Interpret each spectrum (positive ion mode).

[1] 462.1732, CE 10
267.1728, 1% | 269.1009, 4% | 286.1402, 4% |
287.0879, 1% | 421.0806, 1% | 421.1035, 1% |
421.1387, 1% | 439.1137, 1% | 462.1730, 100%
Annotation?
Tentative composition C21H29NNaO9+. This ion alone may not settle the call.

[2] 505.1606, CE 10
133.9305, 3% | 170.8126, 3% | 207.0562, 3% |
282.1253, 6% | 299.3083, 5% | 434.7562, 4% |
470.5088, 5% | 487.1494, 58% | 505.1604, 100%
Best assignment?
Neutral losses: H2O to 487.1494. Tentative formulas, best first: C27H25N2O8+, score 0.56. If C27H25N2O8+: fragment formulas: 487.1494 C27H23N2O7+, 207.0562 C13H7N2O+. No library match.

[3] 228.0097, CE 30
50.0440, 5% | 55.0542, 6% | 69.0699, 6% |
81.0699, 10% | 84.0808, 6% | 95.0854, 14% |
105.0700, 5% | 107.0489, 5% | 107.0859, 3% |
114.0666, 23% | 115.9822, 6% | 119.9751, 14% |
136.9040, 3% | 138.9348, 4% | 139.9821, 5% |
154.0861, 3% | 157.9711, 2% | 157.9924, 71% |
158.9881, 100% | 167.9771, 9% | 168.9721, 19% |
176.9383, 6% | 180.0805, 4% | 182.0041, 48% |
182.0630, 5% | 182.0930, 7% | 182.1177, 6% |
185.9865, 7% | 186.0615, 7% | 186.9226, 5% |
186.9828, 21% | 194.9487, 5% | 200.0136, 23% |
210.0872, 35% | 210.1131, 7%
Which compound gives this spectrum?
Neutral losses: CH2O2 to 182.0041. No confident formula. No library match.

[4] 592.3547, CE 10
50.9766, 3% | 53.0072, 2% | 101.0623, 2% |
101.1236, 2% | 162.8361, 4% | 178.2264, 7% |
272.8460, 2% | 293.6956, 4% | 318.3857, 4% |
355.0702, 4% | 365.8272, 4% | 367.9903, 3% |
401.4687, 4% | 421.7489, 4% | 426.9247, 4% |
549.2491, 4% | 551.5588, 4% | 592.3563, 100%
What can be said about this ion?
Ion formula C25H54NO14+; adduct and structure open. A better scan would help confirm this.

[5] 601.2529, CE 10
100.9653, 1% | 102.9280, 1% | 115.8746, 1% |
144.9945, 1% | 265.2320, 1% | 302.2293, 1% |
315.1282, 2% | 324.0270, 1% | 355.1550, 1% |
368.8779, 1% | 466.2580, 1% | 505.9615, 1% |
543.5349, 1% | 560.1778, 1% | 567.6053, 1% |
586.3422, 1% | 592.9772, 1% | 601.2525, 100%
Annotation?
Tentative composition C32H38N2NaO8+. This ion alone may not settle the call.

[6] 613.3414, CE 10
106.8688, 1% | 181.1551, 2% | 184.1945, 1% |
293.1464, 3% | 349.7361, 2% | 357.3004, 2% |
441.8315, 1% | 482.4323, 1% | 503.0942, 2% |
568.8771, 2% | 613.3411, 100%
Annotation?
Tentative composition C26H54NaO14+. This ion alone may not settle the call.

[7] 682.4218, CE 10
64.9189, 2% | 70.9218, 2% | 89.0596, 6% = C4H9O2+ |
133.0860, 18% = C6H13O3+ | 169.2087, 4% | 177.1120, 6% = C8H17O4+ |
183.9404, 3% | 189.1117, 4% = C9H17O4+ | 191.8715, 3% |
195.1225, 7% = C8H19O5+ | 208.9773, 4% = CH5O12+ | 224.0923, 2% = C11H14NO4+ |
239.1484, 10% = C10H23O6+ | 280.2726, 4% | 283.1747, 7% = C12H27O7+ |
284.0249, 3% = C7H10NO11+ | 313.0623, 3% | 314.6890, 4% |
317.9884, 3% | 339.2198, 4% | 342.1409, 4% |
358.9715, 3% | 371.2286, 3% = C16H35O9+ | 422.9746, 3% |
470.5460, 3% | 652.5838, 4% | 652.6494, 3% |
665.3942, 52% | 682.4211, 100% = precursor
What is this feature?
Tentative composition C29H64NO16+. The call may need more than this one scan.

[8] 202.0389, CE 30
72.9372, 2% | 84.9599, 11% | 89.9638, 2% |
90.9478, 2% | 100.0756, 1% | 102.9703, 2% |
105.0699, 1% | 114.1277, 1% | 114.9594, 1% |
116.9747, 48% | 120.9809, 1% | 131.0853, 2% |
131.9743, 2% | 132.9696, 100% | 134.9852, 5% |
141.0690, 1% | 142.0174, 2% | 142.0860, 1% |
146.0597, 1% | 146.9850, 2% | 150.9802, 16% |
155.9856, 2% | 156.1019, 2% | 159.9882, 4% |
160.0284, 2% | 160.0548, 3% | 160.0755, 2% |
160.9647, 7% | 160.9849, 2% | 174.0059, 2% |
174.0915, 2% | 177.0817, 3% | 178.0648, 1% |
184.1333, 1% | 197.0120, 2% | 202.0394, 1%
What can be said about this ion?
Reads as inorganic or metal-containing ion.

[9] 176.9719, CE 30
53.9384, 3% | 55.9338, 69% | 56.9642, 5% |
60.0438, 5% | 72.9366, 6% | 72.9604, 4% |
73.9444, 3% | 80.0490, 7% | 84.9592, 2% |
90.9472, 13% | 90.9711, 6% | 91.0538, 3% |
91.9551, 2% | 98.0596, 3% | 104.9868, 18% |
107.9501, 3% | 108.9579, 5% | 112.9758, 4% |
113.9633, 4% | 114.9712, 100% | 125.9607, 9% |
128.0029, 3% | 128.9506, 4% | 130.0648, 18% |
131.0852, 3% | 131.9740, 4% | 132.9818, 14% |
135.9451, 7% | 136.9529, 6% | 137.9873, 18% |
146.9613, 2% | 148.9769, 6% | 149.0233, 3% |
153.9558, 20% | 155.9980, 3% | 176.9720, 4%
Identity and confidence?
Reads as inorganic or metal-containing ion.

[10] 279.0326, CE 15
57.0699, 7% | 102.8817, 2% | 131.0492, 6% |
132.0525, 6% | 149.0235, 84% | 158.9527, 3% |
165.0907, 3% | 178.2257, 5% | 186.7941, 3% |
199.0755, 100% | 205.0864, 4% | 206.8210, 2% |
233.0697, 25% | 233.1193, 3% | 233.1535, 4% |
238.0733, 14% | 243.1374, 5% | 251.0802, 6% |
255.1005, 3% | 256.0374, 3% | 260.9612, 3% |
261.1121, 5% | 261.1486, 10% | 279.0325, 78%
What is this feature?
Neutral losses: SO3 to 199.0755. Tentative formulas, best first: C13H11O5S+, score 0.55. The first would be C13H10O5S as [M+H]+. If C13H11O5S+: fragment formulas: 199.0755 C13H11O2+, 149.0235 C8H5O3+, 131.0492 C9H7O+. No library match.

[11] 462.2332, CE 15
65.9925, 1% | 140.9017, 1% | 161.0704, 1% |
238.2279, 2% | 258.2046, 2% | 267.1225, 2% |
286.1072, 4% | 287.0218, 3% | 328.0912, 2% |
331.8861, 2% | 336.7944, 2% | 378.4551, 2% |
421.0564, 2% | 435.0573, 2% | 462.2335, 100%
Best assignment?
Ion formula C21H36NO10+; adduct and structure open. A better scan would help confirm this.

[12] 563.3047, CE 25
120.1180, 1% | 126.8980, 1% | 155.8441, 1% |
188.9263, 1% | 273.1438, 1% | 293.1472, 100% = C13H22N2NaO4+ |
335.1819, 1% | 348.0206, 1% | 463.2608, 1% |
500.0561, 1% | 542.3578, 1%
Best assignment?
Ion formula C26H44N4NaO8+; adduct and structure open. A better scan would help confirm this.

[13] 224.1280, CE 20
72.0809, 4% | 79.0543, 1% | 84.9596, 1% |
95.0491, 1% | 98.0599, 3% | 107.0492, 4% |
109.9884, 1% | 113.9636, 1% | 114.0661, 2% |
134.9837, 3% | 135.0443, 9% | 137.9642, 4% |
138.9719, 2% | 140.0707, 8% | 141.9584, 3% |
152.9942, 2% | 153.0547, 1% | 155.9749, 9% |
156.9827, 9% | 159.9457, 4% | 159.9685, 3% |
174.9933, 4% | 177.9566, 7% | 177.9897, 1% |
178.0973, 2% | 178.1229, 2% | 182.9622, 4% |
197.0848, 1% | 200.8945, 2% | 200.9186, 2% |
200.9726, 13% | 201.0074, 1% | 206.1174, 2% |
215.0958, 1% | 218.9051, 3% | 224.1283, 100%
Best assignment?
Tentative composition C12H18NO3+. The call may need more than this one scan.

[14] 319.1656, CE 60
55.0542, 2% | 56.9650, 7% | 67.0543, 3% |
79.0544, 4% | 81.0575, 2% | 81.0702, 6% = C6H9+ |
91.0543, 4% = C7H7+ | 93.0699, 2% | 95.0492, 2% |
95.0857, 2% | 96.0810, 6% = C6H10N+ | 105.0701, 8% = C8H9+ |
107.0494, 2% | 107.0857, 2% | 110.0602, 5% = C6H8NO+ |
116.0612, 2% | 117.0573, 4% | 117.0701, 4% |
119.0857, 3% | 123.0678, 2% | 124.0760, 8% = C7H10NO+ (loss of C10H13NO3) |
129.0699, 2% | 130.0653, 2% | 131.0857, 3% |
132.0808, 2% | 136.0757, 3% | 148.0759, 3% |
150.0915, 100% = C9H12NO+ (loss of C8H11NO3) | 160.0759, 2% | 164.0709, 2% |
178.0867, 2% | 186.0919, 3% | 196.0972, 2% |
200.1073, 2% | 232.0966, 2% | 274.1447, 3%
Best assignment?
Ion C17H23N2O4+, likely [M+H]+ of C17H22N2O4; structure open.

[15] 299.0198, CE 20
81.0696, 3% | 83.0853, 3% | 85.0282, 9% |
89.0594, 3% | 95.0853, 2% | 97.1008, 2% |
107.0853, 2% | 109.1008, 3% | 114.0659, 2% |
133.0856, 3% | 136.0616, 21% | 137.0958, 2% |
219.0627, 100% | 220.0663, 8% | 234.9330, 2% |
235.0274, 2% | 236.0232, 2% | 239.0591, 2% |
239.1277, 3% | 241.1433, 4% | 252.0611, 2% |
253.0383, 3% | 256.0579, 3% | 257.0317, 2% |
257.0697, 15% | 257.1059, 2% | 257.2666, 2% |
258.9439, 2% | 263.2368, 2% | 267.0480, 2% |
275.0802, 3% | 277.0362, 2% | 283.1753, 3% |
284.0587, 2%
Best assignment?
Neutral losses: SO3 to 219.0627. Small ions: 136.0616 C5H6N5+, 85.0282 C4H5O2+. Often a marker: 136.0616 (protonated adenine); isomers are possible. No confident formula. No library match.

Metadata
Source given for the study: Homo sapiens
Dataset: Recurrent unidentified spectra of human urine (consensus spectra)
